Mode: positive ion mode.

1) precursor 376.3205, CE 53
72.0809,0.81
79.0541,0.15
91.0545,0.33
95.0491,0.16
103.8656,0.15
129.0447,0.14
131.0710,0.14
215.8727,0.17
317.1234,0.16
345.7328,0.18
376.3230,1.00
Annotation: C24H42NO2+; most likely C24H41NO2 as [M+H]+. No structure assigned. A better scan would help confirm this. Confidence 0.87. Elutes at 0.3 min.
Chance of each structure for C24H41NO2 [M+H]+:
- CCCCCC=CCC=CCC=CCC=CCCCC(=O)OCCN(C)C, p=0.44
- CCCCCCC#CC1CCCC1CC=CCCCC(=O)OCCN(C)C, p=0.13
- N-(4-hydroxybutyl)icosa-5,8,11,14-tetraenamide, CCCCCC=CCC=CCC=CCC=CCCCC(=O)NCCCCO, p=0.06
- none of these, p=0.37

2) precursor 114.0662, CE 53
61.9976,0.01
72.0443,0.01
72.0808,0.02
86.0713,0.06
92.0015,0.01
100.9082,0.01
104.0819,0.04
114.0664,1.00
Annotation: Precursor loses CO to 86.0713. Composition C4H8N3O+; not identified further. A better scan would help confirm this. Elutes at 0.4 min.

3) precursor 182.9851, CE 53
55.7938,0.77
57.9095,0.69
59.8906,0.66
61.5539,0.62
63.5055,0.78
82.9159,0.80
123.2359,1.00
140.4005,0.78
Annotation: Reads as inorganic or metal-containing ion. A better scan would help confirm this. Confidence 0.78. Elutes at 0.3 min.

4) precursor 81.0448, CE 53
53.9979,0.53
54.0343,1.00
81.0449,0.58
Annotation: Precursor loses HCN to 54.0343. C4H5N2+; most likely C4H4N2 as [M+H]+. No structure assigned. Confidence 0.88. Elutes at 0.4 min.
Chance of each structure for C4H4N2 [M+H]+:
- Pyrimidine, c1cncnc1, p=0.29
- Pyridazine, c1ccnnc1, p=0.07
- Pyrazine, c1cnccn1, p=0.07
- none of these, p=0.57

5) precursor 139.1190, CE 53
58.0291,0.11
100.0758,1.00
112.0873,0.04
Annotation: Formula: undetermined. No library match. The spectrum may be mixed. Elutes at 0.3 min.

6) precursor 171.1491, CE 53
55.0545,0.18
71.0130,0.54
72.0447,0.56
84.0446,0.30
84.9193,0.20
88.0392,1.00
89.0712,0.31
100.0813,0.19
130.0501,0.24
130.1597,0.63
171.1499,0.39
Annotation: C9H19N2O+; most likely C9H18N2O as [M+H]+. No structure assigned. Some main peaks are unassigned, so the spectrum may be mixed. Elutes at 0.3 min.

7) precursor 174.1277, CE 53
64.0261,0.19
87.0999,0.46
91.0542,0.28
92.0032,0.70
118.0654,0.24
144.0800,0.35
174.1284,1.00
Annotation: Precursor loses C4H8 to 118.0654. Composition C12H16N+; not identified further. Elutes at 0.3 min.

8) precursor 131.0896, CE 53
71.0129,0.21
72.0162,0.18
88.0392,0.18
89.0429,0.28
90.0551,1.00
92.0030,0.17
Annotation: C6H12NO2+; most likely C6H11NO2 as [M+H]+. No structure assigned. The selected precursor is its M+1 isotope peak. Confidence 0.89. The spectrum may be mixed. Elutes at 0.3 min.

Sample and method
Organism or sample type: Mus musculus
Instrument: Thermo Q Exactive Orbitrap
Sample metadata: dose: 3 µg per mouse; material: duodenum intestinal content; treatment: intracerebroventricular leptin; time: 4 h after injection; chromatography: HILIC; Merck SeQuant ZIC-HILIC (150 x 2.1 mm, 5 µm); treatment group: Leptin
Title: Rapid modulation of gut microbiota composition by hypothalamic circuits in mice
